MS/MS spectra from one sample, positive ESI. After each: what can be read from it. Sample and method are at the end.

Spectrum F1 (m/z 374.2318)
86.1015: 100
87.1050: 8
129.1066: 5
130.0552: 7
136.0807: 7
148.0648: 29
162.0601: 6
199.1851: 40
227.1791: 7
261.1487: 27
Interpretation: Best ion formula, uncertain: C17H32N3O6+. This scan alone may not settle the call. Some main peaks are unassigned, so the spectrum may be mixed. RT = 2.7 min

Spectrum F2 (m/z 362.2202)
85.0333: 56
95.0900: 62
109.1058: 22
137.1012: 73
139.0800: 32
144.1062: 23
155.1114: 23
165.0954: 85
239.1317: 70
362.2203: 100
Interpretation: Best ion formula, uncertain: C17H32NO7+. Some main peaks are unassigned, so the spectrum may be mixed. RT = 3.0 min

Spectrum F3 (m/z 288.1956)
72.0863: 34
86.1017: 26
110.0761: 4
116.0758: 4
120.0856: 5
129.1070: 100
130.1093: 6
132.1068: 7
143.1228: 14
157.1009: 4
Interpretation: Best ion formula, uncertain: C13H26N3O4+. This scan alone may not settle the call. Some main peaks are unassigned, so the spectrum may be mixed. RT = 2.9 min

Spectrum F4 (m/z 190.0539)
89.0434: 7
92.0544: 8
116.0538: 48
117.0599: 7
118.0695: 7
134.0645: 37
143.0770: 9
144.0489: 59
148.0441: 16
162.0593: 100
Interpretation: Reads as metal adduct ion. RT = 2.6 min

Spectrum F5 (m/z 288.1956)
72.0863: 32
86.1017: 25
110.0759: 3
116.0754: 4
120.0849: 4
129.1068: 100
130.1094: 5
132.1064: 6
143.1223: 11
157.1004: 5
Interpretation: Best ion formula, uncertain: C13H26N3O4+. This scan alone may not settle the call. Some main peaks are unassigned, so the spectrum may be mixed. RT = 3.0 min

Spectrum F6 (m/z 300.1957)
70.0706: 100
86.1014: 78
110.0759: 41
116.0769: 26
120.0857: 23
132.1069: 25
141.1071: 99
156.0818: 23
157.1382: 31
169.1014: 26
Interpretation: Best ion formula, uncertain: C14H26N3O4+. This scan alone may not settle the call. Some main peaks are unassigned, so the spectrum may be mixed. RT = 2.7 min

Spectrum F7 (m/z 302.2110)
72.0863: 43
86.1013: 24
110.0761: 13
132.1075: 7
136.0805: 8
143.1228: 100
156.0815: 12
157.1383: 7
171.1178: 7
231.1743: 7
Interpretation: Best ion formula, uncertain: C14H28N3O4+. Some main peaks are unassigned, so the spectrum may be mixed. RT = 2.9 min

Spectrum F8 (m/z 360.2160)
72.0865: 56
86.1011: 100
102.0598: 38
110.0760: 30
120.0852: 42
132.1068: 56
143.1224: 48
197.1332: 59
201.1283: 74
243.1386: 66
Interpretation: Composition C16H30N3O6+; not identified further. This scan alone may not settle the call. Some main peaks are unassigned, so the spectrum may be mixed. RT = 3.1 min

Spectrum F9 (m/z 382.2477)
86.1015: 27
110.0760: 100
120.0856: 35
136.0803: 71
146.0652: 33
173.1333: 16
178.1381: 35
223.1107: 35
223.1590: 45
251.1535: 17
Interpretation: Composition C18H32N5O4+; not identified further. Some main peaks are unassigned, so the spectrum may be mixed. RT = 3.1 min

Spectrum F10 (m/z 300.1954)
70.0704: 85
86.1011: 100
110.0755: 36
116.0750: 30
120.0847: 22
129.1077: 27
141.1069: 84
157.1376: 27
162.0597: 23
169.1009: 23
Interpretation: Best ion formula, uncertain: C14H26N3O4+. This scan alone may not settle the call. Some main peaks are unassigned, so the spectrum may be mixed. RT = 2.8 min

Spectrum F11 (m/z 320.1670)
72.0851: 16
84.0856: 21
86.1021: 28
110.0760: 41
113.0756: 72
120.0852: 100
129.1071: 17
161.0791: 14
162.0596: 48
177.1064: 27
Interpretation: Best ion formula, uncertain: C13H26N3O4S+. This scan alone may not settle the call. Some main peaks are unassigned, so the spectrum may be mixed. RT = 3.1 min

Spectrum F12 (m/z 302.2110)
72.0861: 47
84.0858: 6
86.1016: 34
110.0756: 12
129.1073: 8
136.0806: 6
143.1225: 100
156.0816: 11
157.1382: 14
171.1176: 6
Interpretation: Best ion formula, uncertain: C14H28N3O4+. Some main peaks are unassigned, so the spectrum may be mixed. RT = 3.0 min

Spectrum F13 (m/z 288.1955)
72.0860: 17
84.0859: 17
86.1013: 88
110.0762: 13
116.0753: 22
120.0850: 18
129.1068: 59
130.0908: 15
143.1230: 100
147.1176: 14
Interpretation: Best ion formula, uncertain: C13H26N3O4+. This scan alone may not settle the call. Some main peaks are unassigned, so the spectrum may be mixed. RT = 2.8 min

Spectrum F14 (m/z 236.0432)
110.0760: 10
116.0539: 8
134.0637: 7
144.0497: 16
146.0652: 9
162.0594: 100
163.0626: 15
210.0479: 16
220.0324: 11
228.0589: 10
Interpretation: Candidate ion formulas, none certain: C8H14NO3S2+, score 0.12. RT = 2.6 min

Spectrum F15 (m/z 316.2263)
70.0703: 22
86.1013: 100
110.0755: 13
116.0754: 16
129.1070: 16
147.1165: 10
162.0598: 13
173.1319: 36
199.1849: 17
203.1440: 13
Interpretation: Best ion formula, uncertain: C15H30N3O4+. This scan alone may not settle the call. Some main peaks are unassigned, so the spectrum may be mixed. RT = 2.7 min

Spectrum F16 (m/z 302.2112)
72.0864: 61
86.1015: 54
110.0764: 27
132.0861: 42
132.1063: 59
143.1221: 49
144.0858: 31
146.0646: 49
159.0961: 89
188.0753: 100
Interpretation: Best ion formula, uncertain: C14H28N3O4+. This scan alone may not settle the call. Some main peaks are unassigned, so the spectrum may be mixed. RT = 3.1 min

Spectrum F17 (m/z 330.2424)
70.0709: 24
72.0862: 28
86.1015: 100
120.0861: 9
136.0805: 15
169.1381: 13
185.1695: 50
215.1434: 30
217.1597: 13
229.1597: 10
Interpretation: Best ion formula, uncertain: C16H32N3O4+. This scan alone may not settle the call. Some main peaks are unassigned, so the spectrum may be mixed. RT = 3.1 min

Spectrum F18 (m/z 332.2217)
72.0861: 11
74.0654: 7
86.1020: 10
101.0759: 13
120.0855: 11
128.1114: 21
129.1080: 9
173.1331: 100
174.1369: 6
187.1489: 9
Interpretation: C15H30N3O5+; most likely C15H29N3O5 as [M+H]+. No structure assigned. This scan alone may not settle the call. RT = 2.9 min.
Assigned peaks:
m/z 187.1489 C14H19+
m/z 173.1331 C13H17+
Possible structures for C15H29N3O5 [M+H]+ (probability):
0.06 Ser-Leu-Leu, CC(C)CC(NC(=O)C(CC(C)C)NC(=O)C(N)CO)C(=O)O
0.04 Ser-Leu-Ile, CCC(C)C(NC(=O)C(CC(C)C)NC(=O)C(N)CO)C(=O)O
0.04 Ser-Ile-Ile, CCC(C)C(NC(=O)C(NC(=O)C(N)CO)C(C)CC)C(=O)O
0.03 Ser-Ile-Leu, CCC(C)C(NC(=O)C(N)CO)C(=O)NC(CC(C)C)C(=O)O
0.83 not listed

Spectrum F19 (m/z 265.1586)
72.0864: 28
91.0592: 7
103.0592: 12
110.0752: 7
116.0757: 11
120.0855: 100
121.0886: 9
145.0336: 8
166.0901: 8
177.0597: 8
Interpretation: C14H21N2O3+; most likely C14H20N2O3 as [M+H]+. No structure assigned. Some main peaks are unassigned, so the spectrum may be mixed. RT = 2.8 min

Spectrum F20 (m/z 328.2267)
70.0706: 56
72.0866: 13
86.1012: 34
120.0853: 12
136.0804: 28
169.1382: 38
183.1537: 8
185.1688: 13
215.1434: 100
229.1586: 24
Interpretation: C16H30N3O4+; most likely C16H29N3O4 as [M+H]+. No structure assigned. Some main peaks are unassigned, so the spectrum may be mixed. RT = 3.1 min

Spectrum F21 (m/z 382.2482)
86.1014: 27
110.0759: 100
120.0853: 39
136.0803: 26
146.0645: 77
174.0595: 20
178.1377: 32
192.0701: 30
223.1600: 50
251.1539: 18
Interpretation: Best ion formula, uncertain: C18H32N5O4+. Some main peaks are unassigned, so the spectrum may be mixed. RT = 3.1 min

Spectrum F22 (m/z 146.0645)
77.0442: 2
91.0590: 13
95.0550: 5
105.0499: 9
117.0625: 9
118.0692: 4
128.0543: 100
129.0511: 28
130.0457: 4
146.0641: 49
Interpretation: C6H12NOS+; most likely C6H11NOS as [M+H]+. No structure assigned. This scan alone may not settle the call. RT = 3.0 min.
Assigned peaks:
m/z 146.0641 C6H12NOS+ precursor
m/z 128.0543 C6H10NS+ (H2O lost)
m/z 118.0692 C5H12NS+ (CO lost)
m/z 91.0590 C4H11S+ (C2HNO lost)

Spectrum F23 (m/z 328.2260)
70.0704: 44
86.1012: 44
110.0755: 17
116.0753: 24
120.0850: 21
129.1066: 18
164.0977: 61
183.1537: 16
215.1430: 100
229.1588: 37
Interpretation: Best ion formula, uncertain: C16H30N3O4+. This scan alone may not settle the call. Some main peaks are unassigned, so the spectrum may be mixed. RT = 3.0 min

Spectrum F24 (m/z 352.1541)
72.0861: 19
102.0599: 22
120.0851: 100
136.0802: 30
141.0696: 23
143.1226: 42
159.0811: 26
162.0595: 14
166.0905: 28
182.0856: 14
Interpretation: C16H22N3O6+; most likely C16H21N3O6 as [M+H]+. No structure assigned. Some main peaks are unassigned, so the spectrum may be mixed. RT = 2.6 min

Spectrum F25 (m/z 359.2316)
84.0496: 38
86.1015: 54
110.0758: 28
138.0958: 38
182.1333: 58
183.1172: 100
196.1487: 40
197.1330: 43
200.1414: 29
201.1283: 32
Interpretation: [M+H]+ of C16H30N4O5; a weak lead is Gln-Val-Leu, CC(C)CC(NC(=O)C(NC(=O)C(N)CCC(N)=O)C(C)C)C(=O)O or something close to it. Some main peaks are unassigned, so the spectrum may be mixed. RT = 2.9 min

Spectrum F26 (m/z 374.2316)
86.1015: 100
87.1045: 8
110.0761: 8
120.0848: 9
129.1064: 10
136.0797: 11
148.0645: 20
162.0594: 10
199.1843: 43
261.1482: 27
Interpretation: Best ion formula, uncertain: C17H32N3O6+. Some main peaks are unassigned, so the spectrum may be mixed. RT = 2.8 min

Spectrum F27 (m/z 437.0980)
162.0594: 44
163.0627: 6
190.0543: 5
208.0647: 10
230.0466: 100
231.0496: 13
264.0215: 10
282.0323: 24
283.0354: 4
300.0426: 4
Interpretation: Best ion formula, uncertain: C20H18N2NaO8+. RT = 2.7 min.
Assigned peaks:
m/z 230.0466 C12H8NO4+

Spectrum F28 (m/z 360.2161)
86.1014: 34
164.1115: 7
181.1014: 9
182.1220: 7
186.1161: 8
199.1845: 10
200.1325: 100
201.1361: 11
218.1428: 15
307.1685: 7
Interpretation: Best ion formula, uncertain: C16H30N3O6+. RT = 2.7 min.
Assigned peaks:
m/z 307.1685 C16H23N2O4+ (2 H2O + NH3 lost)
m/z 181.1014 C14H13+

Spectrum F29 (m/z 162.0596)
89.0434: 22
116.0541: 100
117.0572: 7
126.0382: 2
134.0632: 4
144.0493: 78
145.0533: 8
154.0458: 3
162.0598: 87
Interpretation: Best ion formula, uncertain: C6H12NO2S+. This scan alone may not settle the call. RT = 3.2 min.
Assigned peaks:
m/z 162.0598 C6H12NO2S+ precursor
m/z 144.0493 C6H10NOS+ (H2O lost)
m/z 134.0632 C5H12NOS+ (CO lost)
m/z 116.0541 C5H10NS+ (CH2O2 lost)
m/z 89.0434 C4H9S+ (C2H3NO2 lost)

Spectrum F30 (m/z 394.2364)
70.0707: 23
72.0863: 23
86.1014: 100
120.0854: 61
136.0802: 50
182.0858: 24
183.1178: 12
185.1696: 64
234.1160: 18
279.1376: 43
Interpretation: Best ion formula, uncertain: C20H32N3O5+. This scan alone may not settle the call. Some main peaks are unassigned, so the spectrum may be mixed. RT = 3.1 min

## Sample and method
Organism or sample type: Mus musculus
MS platform: impact
Study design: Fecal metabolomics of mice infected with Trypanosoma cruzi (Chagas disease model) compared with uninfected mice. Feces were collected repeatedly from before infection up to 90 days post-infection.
Method: LC-MS C18 positive ESI, maXis Impact
Health: Chagas disease (infected)
Treatment: Trypanosoma cruzi infection (CL+Luc)
Extract: 50% methanol
Infection phase: post
Material: feces
Time: day 17 post-infection
Latitude and longitude as deposited: 32.84 N, 117.26 W
Accession: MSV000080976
